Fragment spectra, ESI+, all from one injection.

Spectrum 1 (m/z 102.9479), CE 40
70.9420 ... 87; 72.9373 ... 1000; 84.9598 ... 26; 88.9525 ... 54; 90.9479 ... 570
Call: Reads as inorganic or metal-containing ion. RT 13.0 min.

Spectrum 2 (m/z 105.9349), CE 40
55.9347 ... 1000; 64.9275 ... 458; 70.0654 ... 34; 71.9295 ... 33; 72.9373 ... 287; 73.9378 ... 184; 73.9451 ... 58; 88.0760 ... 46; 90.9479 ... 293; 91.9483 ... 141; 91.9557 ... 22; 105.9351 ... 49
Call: Reads as inorganic or metal-containing ion. RT 13.0 min.

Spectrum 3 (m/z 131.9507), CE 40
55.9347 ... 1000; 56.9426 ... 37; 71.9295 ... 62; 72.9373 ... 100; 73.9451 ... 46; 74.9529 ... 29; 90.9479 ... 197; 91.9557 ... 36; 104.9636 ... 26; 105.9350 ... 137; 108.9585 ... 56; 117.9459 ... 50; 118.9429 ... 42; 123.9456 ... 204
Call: Reads as inorganic or metal-containing ion. RT 13.0 min.

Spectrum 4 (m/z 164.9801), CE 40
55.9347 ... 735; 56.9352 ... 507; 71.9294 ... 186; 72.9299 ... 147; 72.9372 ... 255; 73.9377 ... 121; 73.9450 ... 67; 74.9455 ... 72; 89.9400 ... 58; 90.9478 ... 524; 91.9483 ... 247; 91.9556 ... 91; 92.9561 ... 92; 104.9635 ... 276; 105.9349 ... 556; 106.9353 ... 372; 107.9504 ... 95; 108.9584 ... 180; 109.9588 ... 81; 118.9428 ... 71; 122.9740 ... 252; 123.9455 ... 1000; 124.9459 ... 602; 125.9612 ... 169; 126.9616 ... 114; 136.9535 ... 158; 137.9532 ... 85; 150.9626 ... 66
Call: Reads as inorganic or metal-containing ion. The spectrum may be mixed. RT 13.0 min.

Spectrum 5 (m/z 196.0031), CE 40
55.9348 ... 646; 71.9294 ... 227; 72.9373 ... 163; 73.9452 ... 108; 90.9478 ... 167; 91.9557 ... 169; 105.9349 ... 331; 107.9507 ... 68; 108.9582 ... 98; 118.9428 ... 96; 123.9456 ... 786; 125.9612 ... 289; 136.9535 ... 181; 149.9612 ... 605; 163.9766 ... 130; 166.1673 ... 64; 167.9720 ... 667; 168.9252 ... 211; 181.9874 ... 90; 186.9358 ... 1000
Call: Reads as inorganic or metal-containing ion. RT 13.1 min.

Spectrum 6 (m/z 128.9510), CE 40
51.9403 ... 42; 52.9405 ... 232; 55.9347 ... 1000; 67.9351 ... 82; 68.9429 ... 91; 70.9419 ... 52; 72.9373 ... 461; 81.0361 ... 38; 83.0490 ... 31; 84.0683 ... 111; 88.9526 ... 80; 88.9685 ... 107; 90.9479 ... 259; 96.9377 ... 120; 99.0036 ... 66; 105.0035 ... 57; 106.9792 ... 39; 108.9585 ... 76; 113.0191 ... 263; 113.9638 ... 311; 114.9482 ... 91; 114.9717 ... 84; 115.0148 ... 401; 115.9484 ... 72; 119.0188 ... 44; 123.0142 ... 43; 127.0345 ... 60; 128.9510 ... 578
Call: Reads as inorganic or metal-containing ion. RT 13.1 min.

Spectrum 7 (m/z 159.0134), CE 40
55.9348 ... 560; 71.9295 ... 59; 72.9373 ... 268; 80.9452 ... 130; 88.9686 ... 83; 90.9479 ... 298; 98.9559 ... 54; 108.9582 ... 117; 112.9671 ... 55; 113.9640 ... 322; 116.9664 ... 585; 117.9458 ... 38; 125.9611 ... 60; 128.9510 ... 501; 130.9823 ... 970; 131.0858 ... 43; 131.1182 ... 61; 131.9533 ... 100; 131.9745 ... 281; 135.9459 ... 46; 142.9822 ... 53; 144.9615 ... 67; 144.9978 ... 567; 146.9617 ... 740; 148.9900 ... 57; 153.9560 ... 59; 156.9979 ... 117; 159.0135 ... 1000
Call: Reads as inorganic or metal-containing ion. RT 13.1 min.

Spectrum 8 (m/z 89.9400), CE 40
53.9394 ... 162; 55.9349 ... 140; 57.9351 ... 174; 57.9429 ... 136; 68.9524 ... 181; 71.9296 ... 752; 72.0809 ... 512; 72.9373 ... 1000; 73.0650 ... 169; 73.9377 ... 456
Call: Reads as inorganic or metal-containing ion. RT 13.1 min.

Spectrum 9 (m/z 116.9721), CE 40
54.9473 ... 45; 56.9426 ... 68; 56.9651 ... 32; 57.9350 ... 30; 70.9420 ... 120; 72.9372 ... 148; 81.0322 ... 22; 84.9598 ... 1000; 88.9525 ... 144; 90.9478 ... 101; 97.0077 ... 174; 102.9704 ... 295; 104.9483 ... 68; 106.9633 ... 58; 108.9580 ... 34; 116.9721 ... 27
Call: Reads as inorganic or metal-containing ion. The spectrum may be mixed. RT 13.1 min.

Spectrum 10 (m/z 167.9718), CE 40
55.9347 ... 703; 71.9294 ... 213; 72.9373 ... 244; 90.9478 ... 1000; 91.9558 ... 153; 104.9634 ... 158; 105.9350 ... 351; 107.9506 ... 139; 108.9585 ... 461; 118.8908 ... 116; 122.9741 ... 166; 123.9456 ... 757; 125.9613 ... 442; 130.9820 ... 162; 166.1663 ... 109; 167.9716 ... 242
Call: Reads as inorganic or metal-containing ion. The spectrum may be mixed. RT 13.1 min.

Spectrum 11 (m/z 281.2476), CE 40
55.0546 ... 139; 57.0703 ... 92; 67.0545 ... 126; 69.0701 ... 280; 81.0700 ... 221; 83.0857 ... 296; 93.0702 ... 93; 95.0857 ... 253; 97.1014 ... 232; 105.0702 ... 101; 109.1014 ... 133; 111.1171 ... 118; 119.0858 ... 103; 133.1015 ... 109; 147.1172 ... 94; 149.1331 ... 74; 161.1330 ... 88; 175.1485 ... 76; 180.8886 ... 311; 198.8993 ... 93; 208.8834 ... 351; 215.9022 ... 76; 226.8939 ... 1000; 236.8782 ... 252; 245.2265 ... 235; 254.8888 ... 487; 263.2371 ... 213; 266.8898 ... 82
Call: Ion formula C18H33O2+; adduct and structure open. RT 13.2 min.
Assigned peaks: m/z 55.0546 C4H7+; m/z 57.0703 C4H9+; m/z 67.0545 C5H7+; m/z 69.0701 C5H9+; m/z 81.0700 C6H9+; m/z 83.0857 C6H11+; m/z 93.0702 C7H9+; m/z 95.0857 C7H11+; m/z 97.1014 C7H13+; m/z 105.0702 C8H9+; m/z 109.1014 C8H13+; m/z 111.1171 C8H15+; m/z 119.0858 C9H11+; m/z 133.1015 C10H13+; m/z 147.1172 C11H15+; m/z 149.1331 C11H17+; m/z 245.2265 C18H29+; m/z 263.2371 C18H31O+

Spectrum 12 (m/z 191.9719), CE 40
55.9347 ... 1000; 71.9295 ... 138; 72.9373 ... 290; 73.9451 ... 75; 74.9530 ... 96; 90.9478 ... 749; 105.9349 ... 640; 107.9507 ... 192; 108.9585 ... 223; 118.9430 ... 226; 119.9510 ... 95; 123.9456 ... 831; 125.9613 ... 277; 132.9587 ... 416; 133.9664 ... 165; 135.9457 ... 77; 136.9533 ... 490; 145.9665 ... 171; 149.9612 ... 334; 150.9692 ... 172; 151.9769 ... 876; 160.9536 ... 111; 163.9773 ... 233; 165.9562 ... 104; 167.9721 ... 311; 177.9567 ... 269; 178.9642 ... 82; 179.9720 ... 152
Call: Reads as inorganic or metal-containing ion. RT 13.2 min.

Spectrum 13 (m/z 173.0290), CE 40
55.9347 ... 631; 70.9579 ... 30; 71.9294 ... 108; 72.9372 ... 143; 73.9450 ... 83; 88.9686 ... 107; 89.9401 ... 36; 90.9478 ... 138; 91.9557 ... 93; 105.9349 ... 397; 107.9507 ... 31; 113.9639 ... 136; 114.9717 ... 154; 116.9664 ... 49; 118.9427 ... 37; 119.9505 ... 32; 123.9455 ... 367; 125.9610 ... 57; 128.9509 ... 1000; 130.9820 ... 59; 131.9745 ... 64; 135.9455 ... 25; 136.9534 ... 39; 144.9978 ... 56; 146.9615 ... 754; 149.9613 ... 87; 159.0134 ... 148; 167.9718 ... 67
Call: Reads as inorganic or metal-containing ion. The spectrum may be mixed. RT 13.2 min.

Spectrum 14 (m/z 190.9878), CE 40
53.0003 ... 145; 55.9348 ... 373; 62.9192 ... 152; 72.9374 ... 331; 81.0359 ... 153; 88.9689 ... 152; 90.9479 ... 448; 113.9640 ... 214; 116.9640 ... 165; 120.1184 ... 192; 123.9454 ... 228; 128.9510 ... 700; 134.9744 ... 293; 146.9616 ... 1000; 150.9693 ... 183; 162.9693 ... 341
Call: Reads as inorganic or metal-containing ion. RT 13.4 min.

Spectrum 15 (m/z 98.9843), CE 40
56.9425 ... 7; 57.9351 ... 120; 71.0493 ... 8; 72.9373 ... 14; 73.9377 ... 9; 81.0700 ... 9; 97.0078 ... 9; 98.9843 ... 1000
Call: Reads as inorganic or metal-containing ion. RT 13.5 min.

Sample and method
Species: Mus musculus
MS platform: Thermo Q Exactive HF hybrid Orbitrap
Study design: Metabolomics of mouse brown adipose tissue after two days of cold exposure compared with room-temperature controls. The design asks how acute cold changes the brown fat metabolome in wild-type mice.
Sample: material: brown adipose tissue; genotype: wild type; treatment: cold exposure 4 C; method: positive mode, BEH C18; time: 2 days
Title: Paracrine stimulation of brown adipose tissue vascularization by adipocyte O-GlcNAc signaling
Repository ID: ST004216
